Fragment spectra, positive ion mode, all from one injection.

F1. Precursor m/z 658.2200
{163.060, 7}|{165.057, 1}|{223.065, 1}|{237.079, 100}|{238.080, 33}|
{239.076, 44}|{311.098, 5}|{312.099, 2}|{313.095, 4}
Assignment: Tentative formulas, best first: C24H41N3O16P+ (score 0.08, explains 97%). RT 16.4 min.

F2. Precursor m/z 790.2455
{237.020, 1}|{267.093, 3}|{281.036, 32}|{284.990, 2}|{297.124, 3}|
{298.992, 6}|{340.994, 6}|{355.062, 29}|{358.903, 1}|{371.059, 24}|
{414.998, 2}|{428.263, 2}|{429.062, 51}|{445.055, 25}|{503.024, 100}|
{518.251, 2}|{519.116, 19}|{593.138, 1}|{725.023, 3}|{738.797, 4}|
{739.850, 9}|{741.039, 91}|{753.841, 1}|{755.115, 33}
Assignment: Reads as siloxane background ion. A better scan would help confirm this. Estimated probability 0.93. RT 17.0 min.

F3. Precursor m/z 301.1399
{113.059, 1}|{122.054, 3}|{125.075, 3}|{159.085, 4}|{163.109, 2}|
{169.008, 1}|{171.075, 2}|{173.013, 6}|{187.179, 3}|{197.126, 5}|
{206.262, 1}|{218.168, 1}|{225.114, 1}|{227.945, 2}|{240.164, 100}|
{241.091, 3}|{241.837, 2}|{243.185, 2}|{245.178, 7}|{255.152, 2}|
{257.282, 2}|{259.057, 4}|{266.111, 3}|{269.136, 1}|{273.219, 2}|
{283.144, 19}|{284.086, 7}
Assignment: Ion formula C16H22NaO4+; adduct and structure open. Another ion of the same compound would help confirm this. RT 16.7 min.

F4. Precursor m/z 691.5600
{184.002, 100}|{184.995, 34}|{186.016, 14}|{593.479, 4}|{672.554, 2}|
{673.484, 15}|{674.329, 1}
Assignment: Reads as inorganic or metal-containing ion. A better scan would help confirm this. Estimated probability 0.53. RT 17.2 min.

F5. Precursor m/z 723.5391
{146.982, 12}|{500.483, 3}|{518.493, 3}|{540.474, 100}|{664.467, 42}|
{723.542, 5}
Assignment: Precursor loses C3H9N to 664.467. Tentatively the lipid SM 34:2;O2 (C39H77N2O6P, [M+Na]+). Estimated probability 0.55. RT 16.3 min.

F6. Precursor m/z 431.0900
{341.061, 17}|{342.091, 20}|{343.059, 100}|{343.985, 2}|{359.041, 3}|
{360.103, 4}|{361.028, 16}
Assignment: Reads as inorganic or metal-containing ion. A better scan would help confirm this. Estimated probability 0.78. RT 16.2 min.

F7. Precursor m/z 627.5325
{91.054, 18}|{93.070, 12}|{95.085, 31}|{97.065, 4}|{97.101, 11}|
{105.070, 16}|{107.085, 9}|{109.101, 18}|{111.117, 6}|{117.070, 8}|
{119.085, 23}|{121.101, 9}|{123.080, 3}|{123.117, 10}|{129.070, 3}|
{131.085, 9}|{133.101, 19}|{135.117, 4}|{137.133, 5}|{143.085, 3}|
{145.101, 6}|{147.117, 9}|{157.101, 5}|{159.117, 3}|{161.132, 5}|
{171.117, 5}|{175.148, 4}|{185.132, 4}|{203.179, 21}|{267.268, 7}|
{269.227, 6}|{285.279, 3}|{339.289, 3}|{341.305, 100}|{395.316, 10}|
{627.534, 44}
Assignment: Ion formula probably C41H71O4+. RT 16.9 min.

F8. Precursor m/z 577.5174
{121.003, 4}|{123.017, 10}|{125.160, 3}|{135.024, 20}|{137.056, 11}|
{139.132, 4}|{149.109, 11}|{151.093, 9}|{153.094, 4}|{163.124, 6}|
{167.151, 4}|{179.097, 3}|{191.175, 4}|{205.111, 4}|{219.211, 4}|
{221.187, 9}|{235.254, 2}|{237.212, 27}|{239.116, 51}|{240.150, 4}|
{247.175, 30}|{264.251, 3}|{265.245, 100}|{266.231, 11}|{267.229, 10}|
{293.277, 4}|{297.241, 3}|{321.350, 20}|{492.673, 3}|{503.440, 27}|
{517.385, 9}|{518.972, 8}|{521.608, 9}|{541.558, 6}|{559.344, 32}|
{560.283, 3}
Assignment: Ion formula C37H69O4+; adduct and structure open. A better scan would help confirm this. Some main peaks are unassigned, so the spectrum may be mixed. RT 16.8 min.

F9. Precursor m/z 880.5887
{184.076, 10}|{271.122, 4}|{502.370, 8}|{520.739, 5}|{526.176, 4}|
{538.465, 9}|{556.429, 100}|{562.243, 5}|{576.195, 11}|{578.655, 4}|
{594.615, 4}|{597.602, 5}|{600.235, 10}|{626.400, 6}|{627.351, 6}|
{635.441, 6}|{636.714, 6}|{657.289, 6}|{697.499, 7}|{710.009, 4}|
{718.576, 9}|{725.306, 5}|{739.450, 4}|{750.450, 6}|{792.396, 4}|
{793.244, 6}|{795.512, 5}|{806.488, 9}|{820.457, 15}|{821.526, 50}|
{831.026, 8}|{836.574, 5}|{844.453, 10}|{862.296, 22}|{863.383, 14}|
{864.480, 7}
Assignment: Ion formula probably C45H87NO13P+. A better scan would help confirm this. RT 17.2 min.

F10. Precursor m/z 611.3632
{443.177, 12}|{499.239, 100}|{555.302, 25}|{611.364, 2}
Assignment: Precursor loses C4H8 to 555.302. Ion formula probably C40H52O3P+. Class: Benzene and substituted derivatives. Estimated probability 0.66. RT 16.4 min.
Candidates for C40H51O3P [M+H]+, with the chance of each: CC(C)(C)c1ccc(OP(Oc2ccc(-c3ccccc3)cc2)Oc2ccc(C(C)(C)C)cc2C(C)(C)C)c(C(C)(C)C)c1 (in silico): 10%; something else: 90%

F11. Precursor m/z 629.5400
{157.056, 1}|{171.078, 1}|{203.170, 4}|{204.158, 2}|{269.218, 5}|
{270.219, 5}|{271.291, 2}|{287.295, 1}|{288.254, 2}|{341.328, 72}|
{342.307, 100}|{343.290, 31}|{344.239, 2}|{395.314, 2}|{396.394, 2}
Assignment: Ion formula probably C41H71O4+. The selected precursor is its M+2 isotope peak. RT 16.9 min.

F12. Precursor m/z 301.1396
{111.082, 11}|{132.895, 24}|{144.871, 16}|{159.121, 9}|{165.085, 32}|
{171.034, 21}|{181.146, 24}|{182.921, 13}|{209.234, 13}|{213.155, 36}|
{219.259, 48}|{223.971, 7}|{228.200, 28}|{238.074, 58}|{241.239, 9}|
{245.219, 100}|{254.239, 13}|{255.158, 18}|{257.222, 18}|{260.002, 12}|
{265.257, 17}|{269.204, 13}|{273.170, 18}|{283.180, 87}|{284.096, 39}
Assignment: Ion formula C16H22NaO4+; adduct and structure open. Another ion of the same compound would help confirm this. RT 16.1 min.

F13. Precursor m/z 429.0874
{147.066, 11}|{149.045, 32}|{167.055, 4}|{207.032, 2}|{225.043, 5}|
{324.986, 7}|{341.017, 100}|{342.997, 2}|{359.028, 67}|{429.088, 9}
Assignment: Reads as siloxane background ion. Estimated probability 0.95. RT 16.2 min.

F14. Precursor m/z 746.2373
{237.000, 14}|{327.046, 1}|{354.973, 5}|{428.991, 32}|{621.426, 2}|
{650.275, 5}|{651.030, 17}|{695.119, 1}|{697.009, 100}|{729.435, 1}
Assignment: Reads as siloxane background ion. A better scan would help confirm this. Estimated probability 0.93. RT 16.1 min.

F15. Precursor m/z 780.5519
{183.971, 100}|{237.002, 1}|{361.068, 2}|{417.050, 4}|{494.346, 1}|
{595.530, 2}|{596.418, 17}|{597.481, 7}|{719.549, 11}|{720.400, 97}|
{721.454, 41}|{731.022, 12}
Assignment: Ion formula probably C44H79NO8P+. A better scan would help confirm this. Some main peaks are unassigned, so the spectrum may be mixed. RT 17.1 min.

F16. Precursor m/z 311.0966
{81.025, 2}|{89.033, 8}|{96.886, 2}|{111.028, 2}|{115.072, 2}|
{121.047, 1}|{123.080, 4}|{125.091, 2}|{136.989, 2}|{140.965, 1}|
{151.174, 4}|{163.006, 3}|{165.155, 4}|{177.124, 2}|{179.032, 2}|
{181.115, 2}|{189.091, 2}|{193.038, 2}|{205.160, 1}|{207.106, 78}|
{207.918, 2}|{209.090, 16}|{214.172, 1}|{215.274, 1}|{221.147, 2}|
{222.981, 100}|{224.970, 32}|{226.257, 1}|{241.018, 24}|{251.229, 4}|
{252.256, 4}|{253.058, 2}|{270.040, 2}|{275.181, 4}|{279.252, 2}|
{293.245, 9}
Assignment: Reads as siloxane background ion. A better scan would help confirm this. Estimated probability 0.93. RT 16.5 min.

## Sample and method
Organism or sample type: Homo sapiens
Mass spectrometer: LTQ Velos ETD
Study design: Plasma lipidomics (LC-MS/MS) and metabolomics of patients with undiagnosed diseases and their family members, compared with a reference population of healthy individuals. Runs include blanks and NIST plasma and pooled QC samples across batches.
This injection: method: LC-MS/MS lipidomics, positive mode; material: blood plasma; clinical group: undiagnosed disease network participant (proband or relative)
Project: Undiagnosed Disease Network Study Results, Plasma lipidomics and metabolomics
